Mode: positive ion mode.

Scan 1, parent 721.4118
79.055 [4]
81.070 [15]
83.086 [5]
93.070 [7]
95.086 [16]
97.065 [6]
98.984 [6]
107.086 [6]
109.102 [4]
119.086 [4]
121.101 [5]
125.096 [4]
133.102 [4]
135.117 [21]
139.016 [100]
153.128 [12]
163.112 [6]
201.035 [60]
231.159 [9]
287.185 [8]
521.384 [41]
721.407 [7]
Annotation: Low-mass fragments fit 163.112 C11H15O+, 153.128 C10H17O+, 135.117 C10H15+, 121.101 C9H13+, 107.086 C8H11+, 97.065 C6H9O+, 95.086 C7H11+, 93.070 C7H9+, 81.070 C6H9+. No confident formula. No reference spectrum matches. Retention time: 10.8 min.

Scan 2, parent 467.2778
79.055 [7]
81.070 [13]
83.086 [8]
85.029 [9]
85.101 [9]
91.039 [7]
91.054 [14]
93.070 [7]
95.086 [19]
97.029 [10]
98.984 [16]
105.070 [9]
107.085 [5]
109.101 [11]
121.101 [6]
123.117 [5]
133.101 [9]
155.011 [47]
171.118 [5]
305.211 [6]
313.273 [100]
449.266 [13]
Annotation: Best ion formula, uncertain: C22H44O8P+. Likely class: Glycerophospholipids. (p = 0.81). Retention time: 10.9 min.
Peak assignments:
449.266 C22H42O7P+ (loss of H2O)
313.273 C19H37O3+ (loss of C3H7O5P)
305.211 C19H29O3+ (loss of C3H15O5P)
171.118 C13H15+
155.011 C3H8O5P+
133.101 C10H13+
123.117 C9H15+
121.101 C9H13+
109.101 C8H13+
107.085 C8H11+
105.070 C8H9+
98.984 H4O4P+
97.029 C5H5O2+
95.086 C7H11+
93.070 C7H9+
91.054 C7H7+
91.039 C3H7O3+
85.101 C6H13+
85.029 C4H5O2+
83.086 C6H11+
81.070 C6H9+
79.055 C6H7+

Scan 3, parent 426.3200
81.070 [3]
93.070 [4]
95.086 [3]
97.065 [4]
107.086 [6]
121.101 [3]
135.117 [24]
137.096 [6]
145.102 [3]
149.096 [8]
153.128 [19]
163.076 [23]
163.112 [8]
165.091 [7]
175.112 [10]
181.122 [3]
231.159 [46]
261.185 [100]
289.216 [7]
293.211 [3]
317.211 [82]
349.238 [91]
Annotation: Best ion formula, uncertain: C24H44NO5+. (p = 0.65). Retention time: 11.0 min.
Peak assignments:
349.238 C21H33O4+ (loss of C3H11NO)
231.159 C12H23O4+ (loss of C12H21NO)
175.112 C12H15O+
165.091 C10H13O2+
163.112 C11H15O+
163.076 C10H11O2+
153.128 C10H17O+
149.096 C10H13O+
137.096 C9H13O+
135.117 C10H15+
107.086 C8H11+
97.065 C6H9O+
93.070 C7H9+

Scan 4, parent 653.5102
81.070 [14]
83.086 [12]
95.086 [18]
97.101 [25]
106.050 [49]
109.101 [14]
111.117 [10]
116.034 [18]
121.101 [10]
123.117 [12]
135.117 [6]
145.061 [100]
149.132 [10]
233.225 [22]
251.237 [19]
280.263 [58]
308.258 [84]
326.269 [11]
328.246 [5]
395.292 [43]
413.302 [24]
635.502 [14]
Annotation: [M+H]+ of C37H68N2O7; a weak lead is CCCCCC=CCCCCCCCC(=O)OC(CCCCCCCC)CCCCCCCC(=O)NCC(=O)NC(CO)C(=O)O or something close to it. Likely class: Carboxylic acids and derivatives. (p = 0.53). Retention time: 11.3 min.
Peak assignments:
413.302 C22H41N2O5+
395.292 C22H39N2O4+
326.269 C19H36NO3+
308.258 C19H34NO2+
280.263 C18H34NO+
251.237 C17H31O+
149.132 C11H17+
145.061 C5H9N2O3+
135.117 C10H15+
123.117 C9H15+
121.101 C9H13+
116.034 C4H6NO3+
111.117 C8H15+
109.101 C8H13+
106.050 C3H8NO3+
97.101 C7H13+
95.086 C7H11+
83.086 C6H11+
81.070 C6H9+
Possible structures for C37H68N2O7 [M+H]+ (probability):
CC(C)CCCCCCCC=CCCC(=O)OC(CCCCCCCCCCCC(C)C)CC(=O)NCC(=O)NC(CO)C(=O)O 0.30
CCCCCC=CCCCCCCCC(=O)OC(CCCCCCCC)CCCCCCCC(=O)NCC(=O)NC(CO)C(=O)O 0.08
none of these 0.62

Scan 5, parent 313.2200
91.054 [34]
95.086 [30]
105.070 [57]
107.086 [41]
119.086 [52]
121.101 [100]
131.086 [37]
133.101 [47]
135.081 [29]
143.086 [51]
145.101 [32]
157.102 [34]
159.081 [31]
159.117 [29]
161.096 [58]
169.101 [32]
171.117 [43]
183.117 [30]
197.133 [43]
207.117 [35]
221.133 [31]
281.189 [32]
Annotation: Low-mass fragments fit 121.101 C9H13+, 107.086 C8H11+, 105.070 C8H9+, 95.086 C7H11+, 91.054 C7H7+. Possible markers: 91.054 (benzyl or tropylium). No confident formula. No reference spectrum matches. Retention time: 10.8 min.

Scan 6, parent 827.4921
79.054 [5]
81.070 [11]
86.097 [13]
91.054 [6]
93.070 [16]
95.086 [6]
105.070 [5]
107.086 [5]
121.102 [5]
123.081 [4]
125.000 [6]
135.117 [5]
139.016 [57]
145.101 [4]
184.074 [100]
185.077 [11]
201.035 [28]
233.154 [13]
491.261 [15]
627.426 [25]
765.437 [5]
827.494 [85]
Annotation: Low-mass fragments fit 135.117 C10H15+, 107.086 C8H11+, 95.086 C7H11+, 93.070 C7H9+, 91.054 C7H7+, 86.097 C5H12N+, 81.070 C6H9+. No confident formula. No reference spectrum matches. Retention time: 10.9 min.

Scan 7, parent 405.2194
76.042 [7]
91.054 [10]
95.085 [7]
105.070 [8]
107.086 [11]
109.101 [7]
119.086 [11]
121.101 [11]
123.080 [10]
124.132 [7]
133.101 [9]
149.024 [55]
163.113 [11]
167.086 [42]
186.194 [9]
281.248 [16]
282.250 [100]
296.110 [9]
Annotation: Low-mass fragments fit 123.080 C8H11O+, 121.101 C9H13+, 119.086 C9H11+, 109.101 C8H13+, 107.086 C8H11+, 105.070 C8H9+, 95.085 C7H11+, 91.054 C7H7+. No confident formula. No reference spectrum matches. Retention time: 11.1 min.

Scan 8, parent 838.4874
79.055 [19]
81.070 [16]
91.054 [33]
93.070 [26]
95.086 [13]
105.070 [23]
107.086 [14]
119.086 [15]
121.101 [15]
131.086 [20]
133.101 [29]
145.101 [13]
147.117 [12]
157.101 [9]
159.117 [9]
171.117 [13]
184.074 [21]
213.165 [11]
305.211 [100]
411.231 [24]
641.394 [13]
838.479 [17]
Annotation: Low-mass fragments fit 171.117 C13H15+, 159.117 C12H15+, 157.101 C12H13+, 147.117 C11H15+, 145.101 C11H13+, 133.101 C10H13+, 131.086 C10H11+, 121.101 C9H13+, 119.086 C9H11+, 107.086 C8H11+, 105.070 C8H9+, 95.086 C7H11+, 93.070 C7H9+, 91.054 C7H7+, 81.070 C6H9+, 79.055 C6H7+. Possible markers: 91.054 (benzyl or tropylium). No confident formula. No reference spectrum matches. Retention time: 11.0 min.

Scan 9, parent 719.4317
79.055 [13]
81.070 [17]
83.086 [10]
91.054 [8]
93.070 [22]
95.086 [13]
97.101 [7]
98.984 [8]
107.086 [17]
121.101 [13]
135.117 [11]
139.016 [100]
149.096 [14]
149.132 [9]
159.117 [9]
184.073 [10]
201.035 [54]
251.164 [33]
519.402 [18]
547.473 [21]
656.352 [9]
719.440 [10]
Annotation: Low-mass fragments fit 159.117 C12H15+, 149.132 C11H17+, 149.096 C10H13O+, 135.117 C10H15+, 121.101 C9H13+, 107.086 C8H11+, 97.101 C7H13+, 95.086 C7H11+, 93.070 C7H9+, 91.054 C7H7+, 83.086 C6H11+, 81.070 C6H9+, 79.055 C6H7+. No confident formula. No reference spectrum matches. Retention time: 10.6 min.

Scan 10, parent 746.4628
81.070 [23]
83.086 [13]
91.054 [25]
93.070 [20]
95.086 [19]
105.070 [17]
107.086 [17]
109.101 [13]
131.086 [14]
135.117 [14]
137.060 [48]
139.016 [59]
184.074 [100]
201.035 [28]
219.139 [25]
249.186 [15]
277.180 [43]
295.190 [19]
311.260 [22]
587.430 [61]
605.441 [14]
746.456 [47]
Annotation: Low-mass fragments fit 135.117 C10H15+, 131.086 C10H11+, 109.101 C8H13+, 107.086 C8H11+, 105.070 C8H9+, 95.086 C7H11+, 93.070 C7H9+, 91.054 C7H7+, 83.086 C6H11+, 81.070 C6H9+. Possible markers: 91.054 (benzyl or tropylium). No confident formula. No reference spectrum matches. Retention time: 10.8 min.

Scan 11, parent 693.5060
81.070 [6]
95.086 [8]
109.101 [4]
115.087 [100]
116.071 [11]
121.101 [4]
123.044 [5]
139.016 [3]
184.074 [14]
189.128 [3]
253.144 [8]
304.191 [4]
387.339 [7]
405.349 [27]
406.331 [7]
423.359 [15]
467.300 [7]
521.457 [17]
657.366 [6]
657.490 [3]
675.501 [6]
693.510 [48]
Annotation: Low-mass fragments fit 116.071 C5H10NO2+, 115.087 C5H11N2O+, 95.086 C7H11+, 81.070 C6H9+. Formula candidates: C39H69N2O8+ (score 0.28, explains 82%). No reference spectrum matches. Retention time: 10.6 min.

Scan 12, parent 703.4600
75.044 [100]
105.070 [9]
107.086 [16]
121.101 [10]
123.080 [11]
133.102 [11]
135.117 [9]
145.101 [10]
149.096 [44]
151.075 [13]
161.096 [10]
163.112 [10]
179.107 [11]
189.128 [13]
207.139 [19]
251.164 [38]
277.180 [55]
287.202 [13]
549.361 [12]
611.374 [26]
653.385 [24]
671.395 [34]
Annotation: Low-mass fragments fit 163.112 C11H15O+, 149.096 C10H13O+, 145.101 C11H13+, 135.117 C10H15+, 133.102 C10H13+, 123.080 C8H11O+, 121.101 C9H13+, 107.086 C8H11+, 105.070 C8H9+, 75.044 C3H7O2+. No confident formula. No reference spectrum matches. Retention time: 11.1 min.

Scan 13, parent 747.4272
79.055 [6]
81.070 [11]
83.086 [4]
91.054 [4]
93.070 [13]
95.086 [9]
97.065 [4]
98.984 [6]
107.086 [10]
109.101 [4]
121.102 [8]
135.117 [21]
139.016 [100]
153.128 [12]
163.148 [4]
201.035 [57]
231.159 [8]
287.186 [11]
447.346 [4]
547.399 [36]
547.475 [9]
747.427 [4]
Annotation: Low-mass fragments fit 153.128 C10H17O+, 135.117 C10H15+, 121.102 C9H13+, 107.086 C8H11+, 95.086 C7H11+, 93.070 C7H9+, 81.070 C6H9+, 79.055 C6H7+. Formula candidates: C43H64NaO7S+ (score 0.08, explains 96%). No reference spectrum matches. Retention time: 11.0 min.

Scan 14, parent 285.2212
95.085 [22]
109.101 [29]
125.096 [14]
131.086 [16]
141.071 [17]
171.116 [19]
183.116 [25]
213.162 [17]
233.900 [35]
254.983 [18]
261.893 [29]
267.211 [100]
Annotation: Mass differences fit H2O to 267.211. Low-mass fragments fit 131.086 C10H11+, 125.096 C8H13O+, 109.101 C8H13+, 95.085 C7H11+. No confident formula. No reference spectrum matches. Retention time: 11.3 min.

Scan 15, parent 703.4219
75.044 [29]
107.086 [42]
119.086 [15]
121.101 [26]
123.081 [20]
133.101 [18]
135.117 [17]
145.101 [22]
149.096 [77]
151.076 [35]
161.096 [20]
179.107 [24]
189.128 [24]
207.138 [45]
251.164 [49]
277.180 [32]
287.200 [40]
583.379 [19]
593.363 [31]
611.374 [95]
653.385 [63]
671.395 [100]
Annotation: Mass differences fit CH4O to 671.395. Low-mass fragments fit 151.076 C9H11O2+, 149.096 C10H13O+, 145.101 C11H13+, 135.117 C10H15+, 133.101 C10H13+, 123.081 C8H11O+, 121.101 C9H13+, 119.086 C9H11+, 107.086 C8H11+, 75.044 C3H7O2+. Formula candidates: C43H59O8+ (score 0.35, explains 100%). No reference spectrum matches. Retention time: 11.1 min.

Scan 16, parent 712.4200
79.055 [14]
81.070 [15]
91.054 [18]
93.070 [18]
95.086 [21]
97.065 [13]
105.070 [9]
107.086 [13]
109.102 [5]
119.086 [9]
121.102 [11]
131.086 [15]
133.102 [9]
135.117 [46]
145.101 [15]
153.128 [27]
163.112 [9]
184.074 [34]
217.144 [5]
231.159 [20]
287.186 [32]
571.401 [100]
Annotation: Mass differences fit C2H8NO4P to 571.401. Low-mass fragments fit 163.112 C11H15O+, 153.128 C10H17O+, 145.101 C11H13+, 135.117 C10H15+, 133.102 C10H13+, 131.086 C10H11+, 121.102 C9H13+, 119.086 C9H11+, 109.102 C8H13+, 107.086 C8H11+, 105.070 C8H9+, 97.065 C6H9O+, 95.086 C7H11+, 93.070 C7H9+, 91.054 C7H7+, 81.070 C6H9+, 79.055 C6H7+. Possible markers: 91.054 (benzyl or tropylium). Formula candidates: C37H63NO10P+ (score 0.13, explains 100%). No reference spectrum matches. Retention time: 10.8 min.

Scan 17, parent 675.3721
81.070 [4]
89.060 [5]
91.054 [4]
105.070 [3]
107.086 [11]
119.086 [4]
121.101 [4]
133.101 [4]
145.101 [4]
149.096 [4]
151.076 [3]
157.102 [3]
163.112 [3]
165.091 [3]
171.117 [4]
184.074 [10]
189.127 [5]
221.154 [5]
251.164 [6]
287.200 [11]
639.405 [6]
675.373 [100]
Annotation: Low-mass fragments fit 171.117 C13H15+, 165.091 C10H13O2+, 163.112 C11H15O+, 157.102 C12H13+, 151.076 C9H11O2+, 149.096 C10H13O+, 133.101 C10H13+, 121.101 C9H13+, 119.086 C9H11+, 107.086 C8H11+, 105.070 C8H9+, 91.054 C7H7+, 89.060 C4H9O2+, 81.070 C6H9+. Possible markers: 91.054 (benzyl or tropylium), 89.060 (polyethylene glycol unit). Formula candidates: C35H56NaO11+ (score 0.13, explains 90%); C37H55O11+ (score 0.11, explains 90%). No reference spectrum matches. Retention time: 10.5 min.

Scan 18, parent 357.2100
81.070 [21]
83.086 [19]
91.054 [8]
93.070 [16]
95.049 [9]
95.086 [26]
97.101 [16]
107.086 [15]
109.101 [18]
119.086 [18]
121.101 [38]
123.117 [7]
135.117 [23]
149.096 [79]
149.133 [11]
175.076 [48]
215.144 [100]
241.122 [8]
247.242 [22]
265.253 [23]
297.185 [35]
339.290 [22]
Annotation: Low-mass fragments fit 149.133 C11H17+, 149.096 C10H13O+, 135.117 C10H15+, 123.117 C9H15+, 121.101 C9H13+, 119.086 C9H11+, 109.101 C8H13+, 107.086 C8H11+, 97.101 C7H13+, 95.086 C7H11+, 95.049 C6H7O+, 93.070 C7H9+, 91.054 C7H7+, 83.086 C6H11+, 81.070 C6H9+. Formula candidates: C19H33O4S+ (score 0.08, explains 79%). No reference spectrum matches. Retention time: 10.7 min.

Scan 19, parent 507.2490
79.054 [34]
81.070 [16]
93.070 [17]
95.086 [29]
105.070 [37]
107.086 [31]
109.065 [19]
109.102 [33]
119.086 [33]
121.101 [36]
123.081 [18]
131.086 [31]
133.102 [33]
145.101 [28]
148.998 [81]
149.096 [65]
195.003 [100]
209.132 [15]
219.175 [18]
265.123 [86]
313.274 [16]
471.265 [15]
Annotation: Best ion formula, uncertain: C29H35N2O6+. (p = 0.52). Retention time: 10.8 min.
Peak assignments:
265.123 C18H17O2+
219.175 C15H23O+
209.132 C16H17+
149.096 C10H13O+
145.101 C11H13+
133.102 C10H13+
131.086 C10H11+
123.081 C8H11O+
121.101 C9H13+
119.086 C9H11+
109.102 C8H13+
109.065 C7H9O+
107.086 C8H11+
105.070 C8H9+
95.086 C7H11+
93.070 C7H9+
81.070 C6H9+
79.054 C6H7+

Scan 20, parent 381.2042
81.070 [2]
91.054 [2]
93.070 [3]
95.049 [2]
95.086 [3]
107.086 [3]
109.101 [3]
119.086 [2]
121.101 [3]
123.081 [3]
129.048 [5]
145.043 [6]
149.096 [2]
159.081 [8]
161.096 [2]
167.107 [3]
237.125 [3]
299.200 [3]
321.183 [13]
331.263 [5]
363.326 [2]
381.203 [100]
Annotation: Best ion formula, uncertain: C22H30NaO4+. (p = 0.83). Retention time: 10.7 min.
Peak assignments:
381.203 precursor
321.183 C20H26NaO2+ (loss of C2H4O2)
299.200 C20H27O2+ (loss of C2H3NaO2)
237.125 C15H18NaO+ (loss of C7H12O3)
167.107 C10H15O2+
161.096 C11H13O+
159.081 C11H11O+
149.096 C10H13O+
123.081 C8H11O+
121.101 C9H13+
119.086 C9H11+
109.101 C8H13+
107.086 C8H11+
95.086 C7H11+
95.049 C6H7O+
93.070 C7H9+
91.054 C7H7+
81.070 C6H9+

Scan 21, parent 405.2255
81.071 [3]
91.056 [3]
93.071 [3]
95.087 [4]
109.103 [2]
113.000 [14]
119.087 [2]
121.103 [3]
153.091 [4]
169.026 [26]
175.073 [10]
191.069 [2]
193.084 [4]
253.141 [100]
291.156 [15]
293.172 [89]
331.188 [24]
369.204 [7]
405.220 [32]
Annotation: Formula candidates: C21H34NaO6+ (score 0.09, explains 74%). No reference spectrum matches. Retention time: 10.7 min.

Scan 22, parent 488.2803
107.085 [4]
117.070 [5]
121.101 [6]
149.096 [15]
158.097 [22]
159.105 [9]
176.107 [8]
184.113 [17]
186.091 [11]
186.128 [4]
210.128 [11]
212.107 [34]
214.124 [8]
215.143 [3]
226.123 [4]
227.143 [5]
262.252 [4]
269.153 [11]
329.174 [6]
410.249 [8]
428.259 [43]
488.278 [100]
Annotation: Best ion formula, uncertain: C31H38NO4+. (p = 0.79). Retention time: 10.7 min.
Peak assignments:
488.278 precursor
428.259 C29H34NO2+ (loss of C2H4O2)
410.249 C29H32NO+ (loss of C2H6O3)
329.174 C20H25O4+ (loss of C11H13N)
269.153 C18H21O2+
227.143 C16H19O+
226.123 C15H16NO+
215.143 C15H19O+
214.124 C14H16NO+
212.107 C14H14NO+
210.128 C15H16N+
186.128 C13H16N+
186.091 C12H12NO+
184.113 C13H14N+
176.107 C11H14NO+
159.105 C11H13N+•
158.097 C11H12N+
149.096 C10H13O+
121.101 C9H13+
117.070 C9H9+
107.085 C8H11+

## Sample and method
Organism or sample type: Pseudo-nitzschia hasleana
MS platform: Q-Exactive
Sample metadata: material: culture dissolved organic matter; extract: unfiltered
Data set: Pseudonitzschia Metabolomes
Keywords: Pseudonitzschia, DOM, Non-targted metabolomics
